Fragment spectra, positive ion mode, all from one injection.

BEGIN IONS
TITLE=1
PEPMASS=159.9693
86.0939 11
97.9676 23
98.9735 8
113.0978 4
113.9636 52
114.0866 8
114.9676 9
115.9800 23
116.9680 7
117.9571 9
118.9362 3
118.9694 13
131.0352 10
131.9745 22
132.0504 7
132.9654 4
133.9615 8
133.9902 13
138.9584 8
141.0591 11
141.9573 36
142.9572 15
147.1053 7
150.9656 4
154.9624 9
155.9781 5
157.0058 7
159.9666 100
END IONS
Likely inorganic or metal-containing ion. A better scan would help confirm this. Retention time: 3.2 min.

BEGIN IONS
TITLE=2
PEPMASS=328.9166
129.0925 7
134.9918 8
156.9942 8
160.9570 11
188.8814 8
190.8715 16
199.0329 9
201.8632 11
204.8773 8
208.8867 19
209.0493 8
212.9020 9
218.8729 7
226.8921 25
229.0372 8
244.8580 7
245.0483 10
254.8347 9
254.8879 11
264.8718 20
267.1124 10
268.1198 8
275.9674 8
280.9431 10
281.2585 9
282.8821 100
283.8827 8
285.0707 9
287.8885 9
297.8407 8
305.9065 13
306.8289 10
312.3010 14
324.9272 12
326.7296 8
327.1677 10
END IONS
No formula scored well. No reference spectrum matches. Retention time: 3.3 min.

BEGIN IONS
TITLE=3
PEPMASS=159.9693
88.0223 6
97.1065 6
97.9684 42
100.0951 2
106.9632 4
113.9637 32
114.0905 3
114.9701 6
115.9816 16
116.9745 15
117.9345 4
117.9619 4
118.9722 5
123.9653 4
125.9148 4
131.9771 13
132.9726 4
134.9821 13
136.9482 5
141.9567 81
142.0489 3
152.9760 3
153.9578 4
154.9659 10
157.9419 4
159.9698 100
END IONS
Likely inorganic or metal-containing ion. Retention time: 3.3 min.

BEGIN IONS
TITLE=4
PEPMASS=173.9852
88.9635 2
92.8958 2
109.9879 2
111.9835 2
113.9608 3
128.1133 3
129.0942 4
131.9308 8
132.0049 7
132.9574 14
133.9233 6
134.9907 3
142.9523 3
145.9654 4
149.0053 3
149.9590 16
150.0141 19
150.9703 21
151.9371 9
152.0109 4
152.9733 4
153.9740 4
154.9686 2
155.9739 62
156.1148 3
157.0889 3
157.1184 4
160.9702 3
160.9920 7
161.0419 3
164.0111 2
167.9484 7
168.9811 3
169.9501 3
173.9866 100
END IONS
Tentative composition C5H4NO4S+. Retention time: 3.4 min.

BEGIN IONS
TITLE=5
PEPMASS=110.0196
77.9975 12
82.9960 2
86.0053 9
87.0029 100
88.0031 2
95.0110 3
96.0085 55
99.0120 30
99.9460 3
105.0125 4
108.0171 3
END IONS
Reads as magnesium adduct ion (MgC2H7O2Na+). Retention time: 3.4 min.

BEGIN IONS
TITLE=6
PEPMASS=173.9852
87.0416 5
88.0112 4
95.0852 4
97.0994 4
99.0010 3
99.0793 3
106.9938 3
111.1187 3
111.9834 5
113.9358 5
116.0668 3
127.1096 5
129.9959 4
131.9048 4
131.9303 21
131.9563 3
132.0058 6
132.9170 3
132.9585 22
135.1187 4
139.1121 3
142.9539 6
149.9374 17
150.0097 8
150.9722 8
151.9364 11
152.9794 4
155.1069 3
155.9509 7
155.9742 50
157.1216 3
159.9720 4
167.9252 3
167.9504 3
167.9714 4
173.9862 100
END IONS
Tentative composition C5H4NO4S+. Retention time: 3.4 min.

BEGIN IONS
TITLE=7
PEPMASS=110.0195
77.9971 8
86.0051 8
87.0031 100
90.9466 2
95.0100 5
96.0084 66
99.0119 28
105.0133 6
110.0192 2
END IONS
Reads as magnesium adduct ion (MgC2H7O2Na+). Retention time: 3.4 min.

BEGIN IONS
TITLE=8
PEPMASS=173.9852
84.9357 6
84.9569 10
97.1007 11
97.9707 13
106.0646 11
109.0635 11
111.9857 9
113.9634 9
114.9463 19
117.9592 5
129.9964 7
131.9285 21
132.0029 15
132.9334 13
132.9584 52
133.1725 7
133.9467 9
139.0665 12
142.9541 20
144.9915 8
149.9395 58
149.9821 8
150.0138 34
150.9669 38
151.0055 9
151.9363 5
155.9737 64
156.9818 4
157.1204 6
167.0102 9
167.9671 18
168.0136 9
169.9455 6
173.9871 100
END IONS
Tentative composition C5H4NO4S+. A better scan would help confirm this. Retention time: 3.4 min.

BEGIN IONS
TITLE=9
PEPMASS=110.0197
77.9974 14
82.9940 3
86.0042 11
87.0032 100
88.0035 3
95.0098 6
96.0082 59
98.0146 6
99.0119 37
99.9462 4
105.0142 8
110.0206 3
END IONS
Reads as magnesium adduct ion (MgC2H7O2Na+). Retention time: 3.4 min.

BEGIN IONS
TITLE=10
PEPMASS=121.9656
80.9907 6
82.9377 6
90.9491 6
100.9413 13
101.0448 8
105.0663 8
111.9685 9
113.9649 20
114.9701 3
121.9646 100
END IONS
Likely inorganic or metal-containing ion. A better scan would help confirm this. Retention time: 3.4 min.

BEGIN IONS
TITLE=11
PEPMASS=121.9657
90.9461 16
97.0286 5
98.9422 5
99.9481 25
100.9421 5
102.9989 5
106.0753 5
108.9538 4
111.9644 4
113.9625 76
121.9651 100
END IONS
Likely inorganic or metal-containing ion. Retention time: 3.5 min.

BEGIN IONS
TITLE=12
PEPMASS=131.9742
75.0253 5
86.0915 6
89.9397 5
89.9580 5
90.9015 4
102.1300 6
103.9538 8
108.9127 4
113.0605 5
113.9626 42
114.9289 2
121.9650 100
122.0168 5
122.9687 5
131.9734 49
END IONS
Likely inorganic or metal-containing ion. Retention time: 3.5 min.

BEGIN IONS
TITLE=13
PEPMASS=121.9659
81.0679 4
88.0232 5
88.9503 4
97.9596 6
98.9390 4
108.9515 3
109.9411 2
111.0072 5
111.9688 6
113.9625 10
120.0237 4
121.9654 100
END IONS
Likely inorganic or metal-containing ion. A better scan would help confirm this. Retention time: 3.5 min.

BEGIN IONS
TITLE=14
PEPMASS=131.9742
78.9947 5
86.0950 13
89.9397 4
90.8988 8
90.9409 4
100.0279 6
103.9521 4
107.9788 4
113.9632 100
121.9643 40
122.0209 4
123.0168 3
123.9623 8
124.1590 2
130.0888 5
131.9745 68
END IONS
Likely inorganic or metal-containing ion. Retention time: 3.5 min.

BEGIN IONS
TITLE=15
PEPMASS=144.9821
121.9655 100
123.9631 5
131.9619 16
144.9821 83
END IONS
Likely inorganic or metal-containing ion. Retention time: 3.5 min.

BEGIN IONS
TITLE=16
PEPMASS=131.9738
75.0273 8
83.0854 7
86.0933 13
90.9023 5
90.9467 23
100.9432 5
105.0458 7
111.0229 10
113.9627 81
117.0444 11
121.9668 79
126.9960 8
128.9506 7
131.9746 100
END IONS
Likely inorganic or metal-containing ion. Retention time: 3.5 min.

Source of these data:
Mass spectrometer: maXis
Run type: blank
Data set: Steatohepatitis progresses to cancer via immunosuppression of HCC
